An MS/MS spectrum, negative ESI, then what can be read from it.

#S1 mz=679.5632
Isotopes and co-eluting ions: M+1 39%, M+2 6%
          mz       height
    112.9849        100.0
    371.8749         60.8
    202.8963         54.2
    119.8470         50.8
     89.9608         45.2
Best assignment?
Likely inorganic or metal-containing ion. Confidence 0.65. Elutes at 11.3 min. Energy setting: 25.

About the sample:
Source: Mus musculus
MS platform: Thermo Q Exactive Plus Orbitrap
Study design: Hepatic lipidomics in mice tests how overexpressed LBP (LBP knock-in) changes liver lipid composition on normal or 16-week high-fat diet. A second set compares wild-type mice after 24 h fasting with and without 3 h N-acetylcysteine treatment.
Run details: material: liver; genotype: wild type; method: negative mode, reversed phase C18; treatment: 24 h fasting, no NAC; chromatography: Reversed phase; ACQUITY UPLC CSH C18 (100 x 2.1mm,1.7um)
Dataset: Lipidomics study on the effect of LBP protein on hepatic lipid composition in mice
